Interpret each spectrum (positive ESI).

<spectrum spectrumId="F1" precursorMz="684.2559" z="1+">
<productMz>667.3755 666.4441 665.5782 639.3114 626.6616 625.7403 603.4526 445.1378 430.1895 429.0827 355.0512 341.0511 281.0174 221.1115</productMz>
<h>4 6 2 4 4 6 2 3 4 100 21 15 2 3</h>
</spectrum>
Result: Reads as siloxane background ion. A better scan would help confirm this. (p = 0.93). It comes off at 28.8 min.

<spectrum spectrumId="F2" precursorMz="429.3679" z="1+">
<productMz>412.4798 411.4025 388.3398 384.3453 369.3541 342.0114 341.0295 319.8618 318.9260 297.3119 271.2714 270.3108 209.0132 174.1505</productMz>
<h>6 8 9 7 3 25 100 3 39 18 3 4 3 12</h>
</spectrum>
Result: Reads as siloxane background ion. A better scan would help confirm this. (p = 0.93). It comes off at 30.8 min.

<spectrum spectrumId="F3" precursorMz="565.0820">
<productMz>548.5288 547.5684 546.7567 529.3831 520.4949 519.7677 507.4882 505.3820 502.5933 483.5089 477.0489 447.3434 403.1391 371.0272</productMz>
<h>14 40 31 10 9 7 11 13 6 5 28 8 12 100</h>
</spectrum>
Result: Tentative composition C16H27N2O16P2+. A better scan would help confirm this. It comes off at 30.8 min.

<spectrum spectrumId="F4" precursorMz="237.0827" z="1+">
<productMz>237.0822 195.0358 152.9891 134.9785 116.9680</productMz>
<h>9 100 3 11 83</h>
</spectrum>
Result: Probably not a sample metabolite as such: calcium adduct ion, CaC8H21O3S+. (p = 0.93). It comes off at 31.1 min.

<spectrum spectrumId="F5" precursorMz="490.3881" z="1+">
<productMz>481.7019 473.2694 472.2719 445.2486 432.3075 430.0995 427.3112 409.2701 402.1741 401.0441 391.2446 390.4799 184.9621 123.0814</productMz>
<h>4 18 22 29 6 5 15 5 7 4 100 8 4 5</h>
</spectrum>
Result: Tentative composition C30H52NO4+. Much of the strong signal is not assigned to this ion. It comes off at 29.9 min.

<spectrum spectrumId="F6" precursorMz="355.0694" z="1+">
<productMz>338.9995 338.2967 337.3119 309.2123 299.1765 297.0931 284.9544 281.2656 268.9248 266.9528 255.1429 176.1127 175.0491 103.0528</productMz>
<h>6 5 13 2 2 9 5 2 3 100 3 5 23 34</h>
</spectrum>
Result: Reads as siloxane background ion. A better scan would help confirm this. (p = 0.93). It comes off at 29.0 min.

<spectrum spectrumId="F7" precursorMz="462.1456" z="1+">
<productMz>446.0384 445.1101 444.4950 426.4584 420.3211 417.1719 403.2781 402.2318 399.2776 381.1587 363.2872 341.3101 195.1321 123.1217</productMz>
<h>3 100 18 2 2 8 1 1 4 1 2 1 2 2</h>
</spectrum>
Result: Reads as siloxane background ion. A better scan would help confirm this. (p = 0.93). It comes off at 30.9 min.

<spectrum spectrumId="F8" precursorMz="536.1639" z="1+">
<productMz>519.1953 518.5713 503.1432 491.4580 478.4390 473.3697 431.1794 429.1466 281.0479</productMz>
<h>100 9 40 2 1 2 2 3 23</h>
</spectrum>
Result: Reads as siloxane background ion. A better scan would help confirm this. (p = 0.93). It comes off at 30.1 min.

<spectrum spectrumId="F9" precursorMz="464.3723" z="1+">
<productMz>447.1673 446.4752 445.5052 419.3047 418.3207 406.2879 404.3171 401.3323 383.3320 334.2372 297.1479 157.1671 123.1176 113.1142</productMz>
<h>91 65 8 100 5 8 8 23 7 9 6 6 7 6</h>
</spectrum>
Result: Tentative composition C28H50NO4+. It comes off at 30.0 min.

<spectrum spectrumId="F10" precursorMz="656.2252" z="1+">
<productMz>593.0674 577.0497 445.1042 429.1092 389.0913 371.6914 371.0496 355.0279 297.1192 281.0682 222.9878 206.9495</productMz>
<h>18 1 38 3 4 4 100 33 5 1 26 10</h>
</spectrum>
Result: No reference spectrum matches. Tentative formulas, best first: C32H38N3O10S+ (score 0.08, explains 76%). It comes off at 29.2 min.

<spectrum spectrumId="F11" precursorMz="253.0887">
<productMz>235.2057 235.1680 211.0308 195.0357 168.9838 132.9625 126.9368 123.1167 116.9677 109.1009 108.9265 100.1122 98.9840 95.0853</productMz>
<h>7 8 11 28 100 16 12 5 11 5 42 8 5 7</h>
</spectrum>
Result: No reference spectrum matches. No confident formula. Low-mass fragments fit 109.1009 C8H13+, 95.0853 C7H11+. It comes off at 29.1 min.

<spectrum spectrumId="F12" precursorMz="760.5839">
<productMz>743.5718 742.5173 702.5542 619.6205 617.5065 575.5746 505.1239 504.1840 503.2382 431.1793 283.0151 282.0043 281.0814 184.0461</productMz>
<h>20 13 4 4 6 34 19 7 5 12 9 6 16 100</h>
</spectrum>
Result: Tentative composition C42H83NO8P+. It comes off at 30.6 min.

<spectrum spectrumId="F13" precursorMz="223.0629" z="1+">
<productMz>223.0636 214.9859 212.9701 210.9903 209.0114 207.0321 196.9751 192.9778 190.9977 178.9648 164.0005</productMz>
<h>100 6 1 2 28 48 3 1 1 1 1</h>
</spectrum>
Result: Reads as siloxane background ion. (p = 0.95). It comes off at 28.5 min.

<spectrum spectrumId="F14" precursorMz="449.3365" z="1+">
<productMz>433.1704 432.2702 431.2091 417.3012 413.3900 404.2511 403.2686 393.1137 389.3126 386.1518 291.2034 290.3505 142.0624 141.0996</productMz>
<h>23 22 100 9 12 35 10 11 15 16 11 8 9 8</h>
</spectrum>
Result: Tentative composition C26H45N2O4+. A better scan would help confirm this. Much of the strong signal is not assigned to this ion. It comes off at 29.8 min.

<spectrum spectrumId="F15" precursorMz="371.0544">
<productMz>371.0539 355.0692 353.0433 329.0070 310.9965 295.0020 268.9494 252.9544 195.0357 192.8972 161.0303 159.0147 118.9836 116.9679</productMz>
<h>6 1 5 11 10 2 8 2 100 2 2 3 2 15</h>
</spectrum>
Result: Reads as metal adduct ion. A better scan would help confirm this. (p = 0.75). It comes off at 30.6 min.

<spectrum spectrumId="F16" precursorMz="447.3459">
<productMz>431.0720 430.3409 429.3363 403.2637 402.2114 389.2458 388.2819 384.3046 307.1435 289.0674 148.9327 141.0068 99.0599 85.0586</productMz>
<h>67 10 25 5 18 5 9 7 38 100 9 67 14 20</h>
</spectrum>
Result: Tentative composition C28H47O4+. Much of the strong signal is not assigned to this ion. It comes off at 30.2 min.

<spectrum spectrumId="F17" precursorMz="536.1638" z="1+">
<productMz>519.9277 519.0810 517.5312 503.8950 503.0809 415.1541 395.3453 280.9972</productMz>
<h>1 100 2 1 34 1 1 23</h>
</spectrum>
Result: Reads as siloxane background ion. A better scan would help confirm this. (p = 0.93). It comes off at 29.0 min.

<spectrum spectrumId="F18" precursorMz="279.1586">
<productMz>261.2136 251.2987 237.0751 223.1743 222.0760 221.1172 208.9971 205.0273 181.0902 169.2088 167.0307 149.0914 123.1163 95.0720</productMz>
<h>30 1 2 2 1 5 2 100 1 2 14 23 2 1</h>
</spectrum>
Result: Composition C16H23O4+; not identified further. A better scan would help confirm this. Much of the strong signal is not assigned to this ion. It comes off at 29.7 min.

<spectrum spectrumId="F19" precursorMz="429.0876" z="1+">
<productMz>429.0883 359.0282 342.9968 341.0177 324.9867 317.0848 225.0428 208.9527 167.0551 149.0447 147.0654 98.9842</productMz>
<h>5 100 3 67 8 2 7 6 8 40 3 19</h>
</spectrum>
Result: Reads as siloxane background ion. (p = 0.95). It comes off at 28.6 min.

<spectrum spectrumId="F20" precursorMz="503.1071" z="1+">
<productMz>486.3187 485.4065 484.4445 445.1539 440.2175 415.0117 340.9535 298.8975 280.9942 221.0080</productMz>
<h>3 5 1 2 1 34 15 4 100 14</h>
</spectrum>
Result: Reads as siloxane background ion. A better scan would help confirm this. (p = 0.93). It comes off at 31.2 min.

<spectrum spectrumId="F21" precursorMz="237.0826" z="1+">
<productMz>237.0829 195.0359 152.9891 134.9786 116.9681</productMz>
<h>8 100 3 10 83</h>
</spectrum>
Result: Probably not a sample metabolite as such: calcium adduct ion, CaC8H21O3S+. (p = 0.93). It comes off at 28.8 min.

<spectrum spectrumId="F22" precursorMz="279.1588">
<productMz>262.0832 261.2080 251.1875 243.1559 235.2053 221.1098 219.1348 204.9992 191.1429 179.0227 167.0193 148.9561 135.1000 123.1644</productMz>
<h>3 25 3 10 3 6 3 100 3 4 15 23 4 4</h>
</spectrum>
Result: Composition C16H23O4+; not identified further. A better scan would help confirm this. Much of the strong signal is not assigned to this ion. It comes off at 30.8 min.

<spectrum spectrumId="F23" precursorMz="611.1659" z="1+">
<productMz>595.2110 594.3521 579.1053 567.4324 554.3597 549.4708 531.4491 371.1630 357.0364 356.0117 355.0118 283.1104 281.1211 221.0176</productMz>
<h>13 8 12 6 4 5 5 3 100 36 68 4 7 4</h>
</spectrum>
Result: Reads as siloxane background ion. A better scan would help confirm this. (p = 0.93). It comes off at 28.7 min.

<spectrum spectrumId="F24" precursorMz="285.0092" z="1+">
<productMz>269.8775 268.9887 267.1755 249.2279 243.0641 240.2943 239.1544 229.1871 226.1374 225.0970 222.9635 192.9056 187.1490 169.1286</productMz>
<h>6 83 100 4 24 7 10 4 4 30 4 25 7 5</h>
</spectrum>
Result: Reads as inorganic or metal-containing ion. A better scan would help confirm this. (p = 0.78). It comes off at 28.9 min.

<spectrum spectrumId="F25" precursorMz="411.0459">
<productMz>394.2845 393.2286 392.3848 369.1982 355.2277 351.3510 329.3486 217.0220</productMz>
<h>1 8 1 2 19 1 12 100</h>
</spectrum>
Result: Reads as inorganic or metal-containing ion. A better scan would help confirm this. (p = 0.70). It comes off at 30.4 min.

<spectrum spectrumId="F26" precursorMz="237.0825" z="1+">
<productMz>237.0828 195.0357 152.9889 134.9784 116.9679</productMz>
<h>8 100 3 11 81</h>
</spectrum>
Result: Probably not a sample metabolite as such: calcium adduct ion, CaC8H21O3S+. (p = 0.93). It comes off at 29.9 min.

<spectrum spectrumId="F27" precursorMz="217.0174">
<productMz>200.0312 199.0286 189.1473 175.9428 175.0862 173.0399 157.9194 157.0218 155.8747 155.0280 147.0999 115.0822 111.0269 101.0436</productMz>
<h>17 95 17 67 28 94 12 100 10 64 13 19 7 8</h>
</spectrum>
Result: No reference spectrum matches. No confident formula. It comes off at 30.4 min.

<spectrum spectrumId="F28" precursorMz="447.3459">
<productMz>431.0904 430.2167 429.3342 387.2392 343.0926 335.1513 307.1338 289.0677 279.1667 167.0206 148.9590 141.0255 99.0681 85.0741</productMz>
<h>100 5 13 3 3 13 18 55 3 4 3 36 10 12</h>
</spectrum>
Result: Tentative composition C28H47O4+. Much of the strong signal is not assigned to this ion. It comes off at 29.1 min.

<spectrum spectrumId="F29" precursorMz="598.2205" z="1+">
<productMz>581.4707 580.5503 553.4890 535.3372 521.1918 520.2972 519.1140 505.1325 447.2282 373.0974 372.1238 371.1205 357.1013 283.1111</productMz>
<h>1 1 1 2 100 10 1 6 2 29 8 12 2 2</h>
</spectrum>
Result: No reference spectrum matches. Tentative formulas, best first: C30H36N3O8S+ (score 0.15, explains 77%). It comes off at 31.1 min.

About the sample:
Species: Mus musculus
Instrument: LTQ Orbitrap Velos Pro
Preparation in this study: Lung homogenized in ammonium bicarbonate; MPLEx chloroform/methanol extraction, lipid (organic) phase analysed by LC-MS/MS on LTQ Orbitrap Velos Pro, positive mode.
Study design: Lipidomics of mouse lung after infection with wild-type or mutant H7N9 influenza virus, compared with mock inoculation. Lungs were collected at 1, 2, 4 and 7 days after infection with about 5 biological replicates per group.
This injection: method: lipidomics LC-MS/MS positive mode, LTQ Orbitrap Velos Pro; material: lung; time: 2 days
Study: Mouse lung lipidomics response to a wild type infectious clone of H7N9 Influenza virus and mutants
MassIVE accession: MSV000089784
